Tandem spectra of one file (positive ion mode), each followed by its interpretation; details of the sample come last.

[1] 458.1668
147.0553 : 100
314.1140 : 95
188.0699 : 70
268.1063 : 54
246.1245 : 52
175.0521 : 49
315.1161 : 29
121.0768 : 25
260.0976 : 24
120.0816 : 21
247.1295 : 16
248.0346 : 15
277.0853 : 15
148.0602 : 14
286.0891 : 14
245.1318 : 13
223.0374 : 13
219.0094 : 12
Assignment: Best ion formula, uncertain: C24H25N3NaO5+. Another ion of the same compound would help confirm this. (p = 0.50). tR 4.4 min.
Fragment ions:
  120.0816 C8H10N+
  121.0768 C7H9N2+
  147.0553 C8H7N2O+
  286.0891 C19H12NO2+

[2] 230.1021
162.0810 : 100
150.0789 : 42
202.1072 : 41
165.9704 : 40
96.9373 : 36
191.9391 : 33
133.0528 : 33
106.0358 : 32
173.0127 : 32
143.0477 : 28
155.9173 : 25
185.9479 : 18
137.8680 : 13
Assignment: Ion C11H12N5O+, likely [M+H]+ of C11H11N5O; structure open. A better scan would help confirm this. (p = 0.77). tR 3.3 min.
Fragment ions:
  150.0789 C6H8N5+
  202.1072 C10H12N5+
Possible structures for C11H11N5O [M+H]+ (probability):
  Cn1cnc2c(NCc3ccco3)ncnc21 (14%)
  other (86%)

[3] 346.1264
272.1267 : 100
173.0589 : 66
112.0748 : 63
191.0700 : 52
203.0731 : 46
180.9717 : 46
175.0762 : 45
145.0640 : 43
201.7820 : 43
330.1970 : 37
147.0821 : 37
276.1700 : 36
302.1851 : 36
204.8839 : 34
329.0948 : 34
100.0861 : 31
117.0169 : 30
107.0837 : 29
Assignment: Best ion formula, uncertain: C18H20NO6+. tR 4.0 min.

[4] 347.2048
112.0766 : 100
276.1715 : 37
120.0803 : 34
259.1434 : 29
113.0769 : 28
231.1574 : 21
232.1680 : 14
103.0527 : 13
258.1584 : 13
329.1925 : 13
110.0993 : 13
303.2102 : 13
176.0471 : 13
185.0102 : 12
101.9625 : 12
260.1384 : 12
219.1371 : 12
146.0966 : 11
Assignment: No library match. Candidate ion formulas, none certain: C18H27N4O3+ (81% of fragment height). tR 3.9 min.

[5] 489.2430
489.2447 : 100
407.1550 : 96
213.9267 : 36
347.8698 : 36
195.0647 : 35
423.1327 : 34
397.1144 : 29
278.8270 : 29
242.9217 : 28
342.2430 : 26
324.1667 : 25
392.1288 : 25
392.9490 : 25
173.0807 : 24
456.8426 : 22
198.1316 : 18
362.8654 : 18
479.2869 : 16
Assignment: Best ion formula, uncertain: C26H34N4NaO4+. Another ion of the same compound would help confirm this. Some main peaks are unassigned, so the spectrum may be mixed. tR 3.7 min.

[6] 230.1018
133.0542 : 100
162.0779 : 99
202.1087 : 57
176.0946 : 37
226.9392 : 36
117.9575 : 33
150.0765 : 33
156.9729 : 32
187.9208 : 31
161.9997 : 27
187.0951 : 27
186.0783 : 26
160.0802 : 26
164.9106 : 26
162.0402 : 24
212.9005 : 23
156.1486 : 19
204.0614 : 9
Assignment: [M+H]+ of C11H11N5O, probably Cn1cnc2c(NCc3ccco3)ncnc21. (p = 0.71). tR 3.3 min.
Fragment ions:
  150.0765 C6H8N5+
  162.0402 C6H4N5O+
  162.0779 C7H8N5+
  176.0946 C8H10N5+
  186.0783 C9H8N5+
  202.1087 C10H12N5+
Possible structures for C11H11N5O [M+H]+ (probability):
  Cn1cnc2c(NCc3ccco3)ncnc21 (71%)
  other (29%)

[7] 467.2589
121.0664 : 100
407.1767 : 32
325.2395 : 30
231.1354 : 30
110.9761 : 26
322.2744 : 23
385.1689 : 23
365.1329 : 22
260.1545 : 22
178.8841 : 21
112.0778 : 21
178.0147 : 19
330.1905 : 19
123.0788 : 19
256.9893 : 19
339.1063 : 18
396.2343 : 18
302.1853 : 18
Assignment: Tentatively COc1ccc(CNC(=O)C(Cc2ccccc2)NC(=O)C2CCN(C(=O)C(C)N)CC2)cc1 or a related isomer (C26H34N4O4, [M+H]+). A better scan would help confirm this. (p = 0.65). tR 3.5 min.
Fragment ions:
  112.0778 C6H10NO+
  121.0664 C8H9O+
  231.1354 C10H19N2O4+
  302.1853 C17H24N3O2+
  339.1063 C17H15N4O4+
Possible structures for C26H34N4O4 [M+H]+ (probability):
  COc1ccc(CNC(=O)C(Cc2ccccc2)NC(=O)C2CCN(C(=O)C(C)N)CC2)cc1 (28%)
  COc1ccccc1CNC(=O)C(C)NC(=O)C1CCN(C(=O)C(N)Cc2ccccc2)CC1 (3%)
  other (69%)

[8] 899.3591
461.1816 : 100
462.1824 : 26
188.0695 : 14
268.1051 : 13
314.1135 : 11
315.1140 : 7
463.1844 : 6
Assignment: Tentatively CC(C)C(NC(=O)N1CC(=O)Nc2ccccc21)C(=O)NC(Cc1ccccc1)C(=O)O or a related isomer (C23H26N4O5, [2M+Na]+). Another ion of the same compound would help confirm this. (p = 0.58). tR 4.3 min.

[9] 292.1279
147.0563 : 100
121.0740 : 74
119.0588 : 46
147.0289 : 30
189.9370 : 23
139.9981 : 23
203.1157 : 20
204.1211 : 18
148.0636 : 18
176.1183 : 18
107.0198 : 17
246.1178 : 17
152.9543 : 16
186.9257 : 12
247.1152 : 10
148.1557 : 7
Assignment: Ion C14H18N3O4+, likely [M+H]+ of C14H17N3O4; structure open. A better scan would help confirm this. (p = 0.75). tR 3.9 min.
Fragment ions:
  147.0563 C8H7N2O+
  176.1183 C10H14N3+
Possible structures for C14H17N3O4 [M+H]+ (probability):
  CC(C)C(NC(=O)N1CC(=O)Nc2ccccc21)C(=O)O (16%)
  other (84%)

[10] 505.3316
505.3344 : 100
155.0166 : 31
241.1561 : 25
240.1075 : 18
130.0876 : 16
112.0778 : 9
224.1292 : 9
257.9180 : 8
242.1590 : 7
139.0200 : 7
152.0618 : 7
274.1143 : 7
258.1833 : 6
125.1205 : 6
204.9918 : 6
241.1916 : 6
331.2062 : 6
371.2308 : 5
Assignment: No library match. Formula: undetermined. Low-mass fragments fit 112.0778 C6H10NO+. tR 4.6 min.

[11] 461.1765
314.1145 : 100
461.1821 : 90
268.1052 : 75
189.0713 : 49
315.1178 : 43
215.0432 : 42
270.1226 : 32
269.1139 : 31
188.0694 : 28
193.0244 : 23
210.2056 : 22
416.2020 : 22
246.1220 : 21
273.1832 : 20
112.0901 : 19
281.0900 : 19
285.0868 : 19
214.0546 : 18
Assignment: Tentatively CC(C)C(NC(=O)N1CC(=O)Nc2ccccc21)C(=O)NC(Cc1ccccc1)C(=O)O or a related isomer (C23H26N4O5, [M+Na]+). Class: Carboxylic acids and derivatives. Another ion of the same compound would help confirm this. (p = 0.69). tR 4.3 min.
Fragment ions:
  189.0713 C15H9+
  268.1052 C13H15N3NaO2+
  461.1821 C23H26N4NaO5+ (precursor)

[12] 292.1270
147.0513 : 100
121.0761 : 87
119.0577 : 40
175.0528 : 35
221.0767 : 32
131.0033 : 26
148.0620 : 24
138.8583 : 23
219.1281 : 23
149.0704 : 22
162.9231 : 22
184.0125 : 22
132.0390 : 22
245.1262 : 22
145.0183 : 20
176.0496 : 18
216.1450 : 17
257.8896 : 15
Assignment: Ion C14H18N3O4+, likely [M+H]+ of C14H17N3O4; structure open. A better scan would help confirm this. (p = 0.73). tR 3.8 min.
Fragment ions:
  121.0761 C7H9N2+
  132.0390 C3H6N3O3+
  148.0620 C5H10NO4+
  149.0704 C8H9N2O+
Possible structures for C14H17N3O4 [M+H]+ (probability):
  CC(C)C(NC(=O)N1CC(=O)Nc2ccccc21)C(=O)O (16%)
  other (84%)

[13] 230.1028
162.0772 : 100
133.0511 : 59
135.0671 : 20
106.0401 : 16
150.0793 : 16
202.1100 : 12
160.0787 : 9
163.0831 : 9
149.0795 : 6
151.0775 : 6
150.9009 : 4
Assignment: Ion C11H12N5O+, likely [M+H]+ of C11H11N5O; structure open. (p = 0.79). tR 3.4 min.
Fragment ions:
  106.0401 C5H4N3+
  133.0511 C6H5N4+
  135.0671 C6H7N4+
  162.0772 C7H8N5+
  202.1100 C10H12N5+
Possible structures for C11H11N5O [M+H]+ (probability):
  Cn1cnc2c(NCc3ccco3)ncnc21 (18%)
  other (82%)

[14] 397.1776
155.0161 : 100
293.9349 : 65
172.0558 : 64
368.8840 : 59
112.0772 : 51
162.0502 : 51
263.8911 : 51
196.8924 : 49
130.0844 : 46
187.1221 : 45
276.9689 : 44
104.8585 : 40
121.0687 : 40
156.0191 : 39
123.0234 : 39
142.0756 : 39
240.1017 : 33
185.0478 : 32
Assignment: Best ion formula, uncertain: C22H25N2O5+. A better scan would help confirm this. Some main peaks are unassigned, so the spectrum may be mixed. tR 4.6 min.

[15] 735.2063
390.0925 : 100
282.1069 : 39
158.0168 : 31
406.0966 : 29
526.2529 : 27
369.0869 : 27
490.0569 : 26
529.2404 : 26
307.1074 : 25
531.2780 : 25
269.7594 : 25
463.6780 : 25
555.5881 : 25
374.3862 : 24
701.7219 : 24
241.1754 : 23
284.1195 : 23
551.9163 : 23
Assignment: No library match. Candidate ion formulas, none certain: C32H40NaO18+ (72% of fragment height). tR 4.2 min.

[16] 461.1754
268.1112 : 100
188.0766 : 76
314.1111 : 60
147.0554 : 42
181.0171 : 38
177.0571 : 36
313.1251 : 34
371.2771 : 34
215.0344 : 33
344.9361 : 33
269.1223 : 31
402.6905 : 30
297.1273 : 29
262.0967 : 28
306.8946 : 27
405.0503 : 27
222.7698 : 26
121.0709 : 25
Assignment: Likely CC(C)C(NC(=O)N1CC(=O)Nc2ccccc21)C(=O)NC(Cc1ccccc1)C(=O)O or a close isomer (C23H26N4O5, [M+Na]+). Another ion of the same compound would help confirm this. (p = 0.70). tR 4.3 min.
Fragment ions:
  147.0554 C8H7N2O+

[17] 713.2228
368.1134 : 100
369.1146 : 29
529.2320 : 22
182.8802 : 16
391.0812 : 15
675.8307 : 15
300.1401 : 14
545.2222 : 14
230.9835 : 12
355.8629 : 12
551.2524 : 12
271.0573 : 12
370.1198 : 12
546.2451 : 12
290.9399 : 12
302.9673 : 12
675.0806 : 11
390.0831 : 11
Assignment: [2M+Na]+ of C18H19NO6; best candidate, uncertain: 1-{[(4-ethyl-2-oxo-2H-chromen-7-yl)oxy]acetyl}-proline, CCc1cc(=O)oc2cc(OCC(=O)N3CCCC3C(=O)O)ccc12. Another ion of the same compound would help confirm this. (p = 0.61). tR 4.1 min.

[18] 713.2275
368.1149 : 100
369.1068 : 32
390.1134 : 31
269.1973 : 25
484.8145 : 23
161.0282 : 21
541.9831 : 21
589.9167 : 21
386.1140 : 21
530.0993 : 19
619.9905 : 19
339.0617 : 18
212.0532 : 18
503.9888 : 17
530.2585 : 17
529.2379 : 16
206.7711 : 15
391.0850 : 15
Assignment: [2M+Na]+ of C18H19NO6; best candidate, uncertain: 1-{[(4-ethyl-2-oxo-2H-chromen-7-yl)oxy]acetyl}-proline, CCc1cc(=O)oc2cc(OCC(=O)N3CCCC3C(=O)O)ccc12. Another ion of the same compound would help confirm this. (p = 0.69). tR 4.1 min.
Fragment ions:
  212.0532 C7H11NNaO5+

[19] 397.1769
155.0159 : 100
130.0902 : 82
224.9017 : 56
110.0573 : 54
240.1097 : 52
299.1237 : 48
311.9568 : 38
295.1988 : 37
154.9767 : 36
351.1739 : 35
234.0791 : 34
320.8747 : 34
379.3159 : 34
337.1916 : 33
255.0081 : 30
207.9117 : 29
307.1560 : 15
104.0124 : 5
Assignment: Best ion formula, uncertain: C22H25N2O5+. A better scan would help confirm this. Some main peaks are unassigned, so the spectrum may be mixed. tR 4.5 min.

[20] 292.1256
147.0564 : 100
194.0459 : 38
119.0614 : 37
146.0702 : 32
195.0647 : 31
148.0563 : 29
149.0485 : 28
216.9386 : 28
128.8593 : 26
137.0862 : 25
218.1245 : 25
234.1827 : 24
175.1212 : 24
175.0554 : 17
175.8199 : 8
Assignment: Ion C14H18N3O4+, likely [M+H]+ of C14H17N3O4; structure open. A better scan would help confirm this. (p = 0.71). tR 3.8 min.
Fragment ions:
  119.0614 C7H7N2+
  146.0702 C8H8N3+
  147.0564 C8H7N2O+
  194.0459 C9H8NO4+
  195.0647 C10H11O4+
Possible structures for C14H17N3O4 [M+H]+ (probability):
  CC(C)C(NC(=O)N1CC(=O)Nc2ccccc21)C(=O)O (16%)
  other (84%)

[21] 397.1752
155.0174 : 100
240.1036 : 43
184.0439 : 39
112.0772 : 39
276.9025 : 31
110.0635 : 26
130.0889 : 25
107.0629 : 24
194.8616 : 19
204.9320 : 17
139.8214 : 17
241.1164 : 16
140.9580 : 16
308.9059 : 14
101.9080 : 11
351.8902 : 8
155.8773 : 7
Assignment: Best ion formula, uncertain: C22H25N2O5+. A better scan would help confirm this. Some main peaks are unassigned, so the spectrum may be mixed. tR 4.6 min.

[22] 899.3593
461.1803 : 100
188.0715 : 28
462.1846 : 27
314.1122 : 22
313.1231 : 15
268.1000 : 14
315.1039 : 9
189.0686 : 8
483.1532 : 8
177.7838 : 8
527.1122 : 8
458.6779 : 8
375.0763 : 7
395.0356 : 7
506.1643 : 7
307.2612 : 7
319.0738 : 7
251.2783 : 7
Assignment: Tentatively CC(C)C(NC(=O)N1CC(=O)Nc2ccccc21)C(=O)NC(Cc1ccccc1)C(=O)O or a related isomer (C23H26N4O5, [2M+Na]+). Class: Carboxylic acids and derivatives. Another ion of the same compound would help confirm this. (p = 0.63). tR 4.4 min.
Fragment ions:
  188.0715 C11H10NO2+

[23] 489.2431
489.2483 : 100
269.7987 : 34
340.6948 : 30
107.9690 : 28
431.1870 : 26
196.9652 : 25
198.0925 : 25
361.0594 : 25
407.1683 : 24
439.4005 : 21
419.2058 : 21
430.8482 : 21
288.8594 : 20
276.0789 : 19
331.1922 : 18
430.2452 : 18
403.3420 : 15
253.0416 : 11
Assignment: Best ion formula, uncertain: C26H34N4NaO4+. Another ion of the same compound would help confirm this. tR 3.8 min.

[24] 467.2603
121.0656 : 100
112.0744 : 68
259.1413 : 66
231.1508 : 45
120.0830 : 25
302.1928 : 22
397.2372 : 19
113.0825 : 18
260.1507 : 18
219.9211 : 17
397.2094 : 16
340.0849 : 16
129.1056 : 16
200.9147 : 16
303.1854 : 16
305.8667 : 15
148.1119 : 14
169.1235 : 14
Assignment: Tentatively COc1ccc(CNC(=O)C(Cc2ccccc2)NC(=O)C2CCN(C(=O)C(C)N)CC2)cc1 or a related isomer (C26H34N4O4, [M+H]+). A better scan would help confirm this. (p = 0.69). tR 3.7 min.
Fragment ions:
  113.0825 C4H9N4+
  120.0830 C8H10N+
  121.0656 C8H9O+
  148.1119 C10H14N+
  169.1235 C10H17O2+
  231.1508 C14H19N2O+
  259.1413 C10H19N4O4+
  302.1928 C22H24N+
  397.2094 C23H29N2O4+
Possible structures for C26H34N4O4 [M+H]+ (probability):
  COc1ccc(CNC(=O)C(Cc2ccccc2)NC(=O)C2CCN(C(=O)C(C)N)CC2)cc1 (28%)
  COc1ccccc1CNC(=O)C(C)NC(=O)C1CCN(C(=O)C(N)Cc2ccccc2)CC1 (3%)
  other (69%)

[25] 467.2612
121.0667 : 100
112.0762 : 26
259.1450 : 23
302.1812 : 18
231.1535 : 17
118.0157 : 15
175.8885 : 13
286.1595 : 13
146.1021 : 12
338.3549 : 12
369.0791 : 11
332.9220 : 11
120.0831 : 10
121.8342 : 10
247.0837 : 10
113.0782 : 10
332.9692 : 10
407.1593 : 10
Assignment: Likely COc1ccc(CNC(=O)C(Cc2ccccc2)NC(=O)C2CCN(C(=O)C(C)N)CC2)cc1 or a close isomer (C26H34N4O4, [M+H]+). (p = 0.74). tR 3.7 min.
Fragment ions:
  112.0762 C6H10NO+
  121.0667 C8H9O+
  247.0837 C11H11N4O3+
  259.1450 C15H19N2O2+
  286.1595 C21H20N+
Possible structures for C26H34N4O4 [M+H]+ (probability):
  COc1ccc(CNC(=O)C(Cc2ccccc2)NC(=O)C2CCN(C(=O)C(C)N)CC2)cc1 (45%)
  COc1ccccc1CNC(=O)C(C)NC(=O)C1CCN(C(=O)C(N)Cc2ccccc2)CC1 (5%)
  other (50%)

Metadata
MS platform: maXis
Sample metadata: run type: standard; method: Bruker maXis qTOF, positive ESI, C18 reversed phase LC-MS/MS; material: natural product library compound MLS001140519
Data set: NIH Natural Products Library
MassIVE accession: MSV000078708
